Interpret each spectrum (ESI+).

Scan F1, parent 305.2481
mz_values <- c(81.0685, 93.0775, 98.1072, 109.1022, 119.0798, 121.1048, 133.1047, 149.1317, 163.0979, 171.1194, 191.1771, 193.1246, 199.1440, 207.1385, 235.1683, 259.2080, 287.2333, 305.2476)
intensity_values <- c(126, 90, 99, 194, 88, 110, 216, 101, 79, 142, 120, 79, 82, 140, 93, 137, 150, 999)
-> Ion formula C20H33O2+; adduct and structure open. Retention time: 10.2 min.

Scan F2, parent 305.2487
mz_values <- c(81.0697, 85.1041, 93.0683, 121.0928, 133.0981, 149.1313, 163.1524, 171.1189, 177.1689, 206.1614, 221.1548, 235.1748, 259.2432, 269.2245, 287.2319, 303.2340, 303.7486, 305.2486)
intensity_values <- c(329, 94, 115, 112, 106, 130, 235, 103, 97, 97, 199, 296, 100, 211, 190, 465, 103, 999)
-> Ion formula C20H33O2+; adduct and structure open. Retention time: 10.2 min.

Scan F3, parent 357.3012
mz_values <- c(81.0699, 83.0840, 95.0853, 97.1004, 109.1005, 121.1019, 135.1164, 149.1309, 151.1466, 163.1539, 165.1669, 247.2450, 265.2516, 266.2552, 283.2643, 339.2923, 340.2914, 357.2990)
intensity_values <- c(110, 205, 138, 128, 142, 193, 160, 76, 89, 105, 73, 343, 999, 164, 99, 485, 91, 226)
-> Ion formula C21H41O4+; adduct and structure open. This scan alone may not settle the call. (p = 0.98). Retention time: 10.3 min.
Peak formulas, by exact mass: 357.2990 C21H41O4+ precursor; 283.2643 C18H35O2+ (loss of C3H6O2); 265.2516 C18H33O+ (loss of C3H8O3); 135.1164 C10H15+; 121.1019 C9H13+; 109.1005 C8H13+; 97.1004 C7H13+; 95.0853 C7H11+; 81.0699 C6H9+

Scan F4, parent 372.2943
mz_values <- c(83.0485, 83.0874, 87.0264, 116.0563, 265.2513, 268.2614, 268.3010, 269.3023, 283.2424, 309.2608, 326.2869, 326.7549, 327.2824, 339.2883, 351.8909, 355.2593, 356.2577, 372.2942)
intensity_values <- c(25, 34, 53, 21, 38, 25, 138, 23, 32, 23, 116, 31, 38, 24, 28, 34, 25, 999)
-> Tentative composition C21H42NO2S+. This scan alone may not settle the call. Retention time: 10.3 min.

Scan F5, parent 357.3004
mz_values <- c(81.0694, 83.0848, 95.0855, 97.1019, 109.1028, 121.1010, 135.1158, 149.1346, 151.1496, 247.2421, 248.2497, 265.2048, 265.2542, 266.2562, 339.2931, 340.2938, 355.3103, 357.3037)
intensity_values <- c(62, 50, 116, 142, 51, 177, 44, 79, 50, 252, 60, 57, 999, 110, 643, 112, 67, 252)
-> C21H41O4+; most likely C21H40O4 as [M+H]+. No structure assigned. (p = 0.91). Retention time: 10.3 min.
Peak formulas, by exact mass: 357.3037 C21H41O4+ precursor; 265.2542 C18H33O+ (loss of C3H8O3); 247.2421 C18H31+; 135.1158 C10H15+; 121.1010 C9H13+; 97.1019 C7H13+; 95.0855 C7H11+; 83.0848 C6H11+; 81.0694 C6H9+

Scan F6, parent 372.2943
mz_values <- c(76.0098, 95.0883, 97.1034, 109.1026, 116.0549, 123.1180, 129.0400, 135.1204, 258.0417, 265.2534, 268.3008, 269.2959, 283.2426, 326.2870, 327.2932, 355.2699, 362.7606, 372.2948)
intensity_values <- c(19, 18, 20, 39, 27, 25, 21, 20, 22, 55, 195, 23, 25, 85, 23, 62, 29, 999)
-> Tentative composition C21H42NO2S+. This scan alone may not settle the call. (p = 0.88). Retention time: 10.3 min.
Peak formulas, by exact mass: 372.2948 C21H42NO2S+ precursor; 326.2870 C20H40NS+ (loss of CH2O2); 268.3008 C18H38N+; 265.2534 C18H33O+; 123.1180 C9H15+
Structure candidates for C21H41NO2S [M+H]+, most likely first: 2-(octadec-9-enylamino)-3-sulfanylpropanoic acid, CCCCCCCCC=CCCCCCCCCNC(CS)C(=O)O: 12%; not listed: 88%

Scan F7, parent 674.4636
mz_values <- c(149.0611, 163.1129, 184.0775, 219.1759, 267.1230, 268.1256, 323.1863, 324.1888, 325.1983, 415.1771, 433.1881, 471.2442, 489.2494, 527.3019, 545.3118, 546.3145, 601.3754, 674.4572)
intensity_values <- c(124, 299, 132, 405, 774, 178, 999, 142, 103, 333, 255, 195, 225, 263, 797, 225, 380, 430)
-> Tentatively CC(C)(C)c1cc(CCC(=O)OCC(CO)(CO)COC(=O)CCc2cc(C(C)(C)C)c(O)c(C(C)(C)C)c2)cc(C(C)(C)C)c1O or a related isomer (C39H60O8, [M+NH4]+). Class: Benzene and substituted derivatives. (p = 0.52). Retention time: 10.4 min.
Peak formulas, by exact mass: 674.4572 C39H64NO8+ precursor; 601.3754 C35H53O8+ (loss of C4H11N); 545.3118 C31H45O8+; 489.2494 C27H37O8+; 433.1881 C23H29O8+; 323.1863 C18H27O5+; 267.1230 C14H19O5+; 219.1759 C15H23O+; 163.1129 C11H15O+
Structure candidates for C39H60O8 [M+NH4]+, most likely first: CC(C)(C)c1cc(CCC(=O)OCC(CO)(CO)COC(=O)CCc2cc(C(C)(C)C)c(O)c(C(C)(C)C)c2)cc(C(C)(C)C)c1O: 30%; not listed: 70%

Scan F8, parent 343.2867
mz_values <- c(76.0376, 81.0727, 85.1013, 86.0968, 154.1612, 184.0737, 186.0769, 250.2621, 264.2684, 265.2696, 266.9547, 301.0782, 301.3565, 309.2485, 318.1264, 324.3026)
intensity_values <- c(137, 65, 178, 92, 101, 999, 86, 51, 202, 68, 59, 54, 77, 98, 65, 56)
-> By mass alone: 86.0968 C5H12N+, 85.1013 C6H13+. Retention time: 10.4 min.

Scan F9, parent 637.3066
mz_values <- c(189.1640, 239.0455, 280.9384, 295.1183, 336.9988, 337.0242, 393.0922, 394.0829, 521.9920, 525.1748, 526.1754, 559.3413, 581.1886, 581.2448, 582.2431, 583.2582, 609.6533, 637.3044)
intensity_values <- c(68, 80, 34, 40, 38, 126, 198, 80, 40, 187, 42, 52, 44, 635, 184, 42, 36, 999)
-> Tentative composition C23H46N6NaO13+. This scan alone may not settle the call. Retention time: 10.6 min.

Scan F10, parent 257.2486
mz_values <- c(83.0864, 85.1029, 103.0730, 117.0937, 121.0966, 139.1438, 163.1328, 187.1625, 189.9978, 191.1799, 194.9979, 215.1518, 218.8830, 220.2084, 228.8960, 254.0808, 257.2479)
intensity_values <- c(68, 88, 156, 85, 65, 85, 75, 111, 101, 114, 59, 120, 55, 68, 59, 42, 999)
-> Ion formula C16H33O2+; adduct and structure open. This scan alone may not settle the call. Retention time: 10.7 min.

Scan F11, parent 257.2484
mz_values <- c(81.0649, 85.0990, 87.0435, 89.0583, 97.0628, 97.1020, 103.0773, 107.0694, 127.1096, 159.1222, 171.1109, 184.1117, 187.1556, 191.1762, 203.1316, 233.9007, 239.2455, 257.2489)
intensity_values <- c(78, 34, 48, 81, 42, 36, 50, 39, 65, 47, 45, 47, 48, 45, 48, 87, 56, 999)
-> Ion formula C16H33O2+; adduct and structure open. This scan alone may not settle the call. Retention time: 10.7 min.

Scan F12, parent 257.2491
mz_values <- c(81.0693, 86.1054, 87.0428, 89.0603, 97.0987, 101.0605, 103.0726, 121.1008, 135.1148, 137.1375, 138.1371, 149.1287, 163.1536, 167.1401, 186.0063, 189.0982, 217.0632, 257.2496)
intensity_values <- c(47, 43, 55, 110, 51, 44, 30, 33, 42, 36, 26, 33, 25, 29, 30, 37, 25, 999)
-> C16H33O2+; most likely C16H32O2 as [M+H]+. No structure assigned. Retention time: 10.7 min.

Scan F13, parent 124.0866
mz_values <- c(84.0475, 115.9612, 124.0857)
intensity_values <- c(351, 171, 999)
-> Tentative composition C6H10N3+. This scan alone may not settle the call. Retention time: 10.7 min.

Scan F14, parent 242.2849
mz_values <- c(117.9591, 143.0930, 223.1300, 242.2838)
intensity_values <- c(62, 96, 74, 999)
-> Tentative composition C16H36N+. Retention time: 10.8 min.

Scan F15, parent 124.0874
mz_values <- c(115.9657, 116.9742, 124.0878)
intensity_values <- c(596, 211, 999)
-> Tentative composition C6H10N3+. This scan alone may not settle the call. Retention time: 10.8 min.

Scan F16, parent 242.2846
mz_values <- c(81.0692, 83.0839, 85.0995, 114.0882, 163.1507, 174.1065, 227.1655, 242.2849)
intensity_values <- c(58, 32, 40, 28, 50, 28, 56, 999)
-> Tentative composition C16H36N+. This scan alone may not settle the call. Retention time: 10.8 min.

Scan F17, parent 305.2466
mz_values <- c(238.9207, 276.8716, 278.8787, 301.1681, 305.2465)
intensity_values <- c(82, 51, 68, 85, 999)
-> Ion formula C18H34NaO2+; adduct and structure open. This ion alone may not settle the call. Retention time: 10.9 min.

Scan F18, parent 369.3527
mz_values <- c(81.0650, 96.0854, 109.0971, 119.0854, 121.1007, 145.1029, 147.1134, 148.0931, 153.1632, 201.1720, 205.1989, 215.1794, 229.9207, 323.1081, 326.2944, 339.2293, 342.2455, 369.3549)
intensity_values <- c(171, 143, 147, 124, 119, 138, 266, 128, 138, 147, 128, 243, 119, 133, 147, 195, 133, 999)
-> By mass alone: 153.1632 C11H21+, 121.1007 C9H13+, 119.0854 C9H11+. Retention time: 10.9 min.

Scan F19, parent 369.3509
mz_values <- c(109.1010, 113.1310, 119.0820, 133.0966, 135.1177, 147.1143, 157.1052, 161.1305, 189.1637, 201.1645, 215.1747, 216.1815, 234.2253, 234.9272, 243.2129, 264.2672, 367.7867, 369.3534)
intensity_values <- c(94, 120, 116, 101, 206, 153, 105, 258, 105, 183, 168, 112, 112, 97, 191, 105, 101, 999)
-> Ion formula C27H45+; adduct and structure open. Retention time: 10.9 min.

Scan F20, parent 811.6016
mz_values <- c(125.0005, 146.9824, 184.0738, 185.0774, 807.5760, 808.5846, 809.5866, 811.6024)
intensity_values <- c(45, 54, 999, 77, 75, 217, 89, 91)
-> Likely the lipid PC 38:4 (C46H84NO8P, [M+H]+). What was isolated is the M+1 isotope of that ion. (p = 0.80). Retention time: 11.0 min.

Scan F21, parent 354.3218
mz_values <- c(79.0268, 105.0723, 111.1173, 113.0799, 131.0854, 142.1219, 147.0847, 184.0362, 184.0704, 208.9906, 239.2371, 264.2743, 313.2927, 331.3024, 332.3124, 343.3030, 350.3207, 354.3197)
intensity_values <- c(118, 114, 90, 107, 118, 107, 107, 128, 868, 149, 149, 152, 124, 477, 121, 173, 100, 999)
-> By mass alone: 131.0854 C10H11+, 111.1173 C8H15+. Retention time: 11.2 min.

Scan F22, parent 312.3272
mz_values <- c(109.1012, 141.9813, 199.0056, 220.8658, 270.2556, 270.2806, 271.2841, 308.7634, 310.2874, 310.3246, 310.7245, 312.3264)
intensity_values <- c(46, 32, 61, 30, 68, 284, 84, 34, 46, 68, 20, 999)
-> Tentative composition C20H42NO+. Retention time: 11.4 min.

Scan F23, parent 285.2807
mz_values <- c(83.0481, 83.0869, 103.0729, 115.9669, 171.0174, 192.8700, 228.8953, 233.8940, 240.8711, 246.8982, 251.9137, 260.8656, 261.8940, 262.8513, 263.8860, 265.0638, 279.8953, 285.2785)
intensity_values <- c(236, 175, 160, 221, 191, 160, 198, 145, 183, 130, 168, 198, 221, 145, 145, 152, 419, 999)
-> Tentative composition C18H37O2+. This scan alone may not settle the call. Retention time: 11.5 min.

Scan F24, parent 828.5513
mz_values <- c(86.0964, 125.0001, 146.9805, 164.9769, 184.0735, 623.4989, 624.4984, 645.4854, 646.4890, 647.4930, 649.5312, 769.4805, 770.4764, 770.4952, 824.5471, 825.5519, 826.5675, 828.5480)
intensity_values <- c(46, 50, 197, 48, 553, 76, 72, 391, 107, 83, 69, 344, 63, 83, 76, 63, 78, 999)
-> Tentative composition C46H80NNaO8P+. (p = 0.89). Retention time: 11.6 min.
Peak formulas, by exact mass: 828.5480 C46H80NNaO8P+ precursor; 770.4764 C42H70NNaO8P+ (loss of C4H10); 769.4805 C43H71NaO8P+ (loss of C3H9N); 86.0964 C5H12N+

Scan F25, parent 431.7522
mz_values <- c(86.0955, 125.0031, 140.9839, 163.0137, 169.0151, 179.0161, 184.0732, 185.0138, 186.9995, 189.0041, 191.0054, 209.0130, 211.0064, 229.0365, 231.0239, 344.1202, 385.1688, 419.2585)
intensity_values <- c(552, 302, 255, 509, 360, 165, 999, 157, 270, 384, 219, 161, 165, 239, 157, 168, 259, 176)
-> By mass alone: 86.0955 C5H12N+. Retention time: 11.7 min.

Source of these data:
Source: Mus musculus
Instrument: maXis
Material: fetal liver
Treatment: poly I:C, Streptococcus
Study: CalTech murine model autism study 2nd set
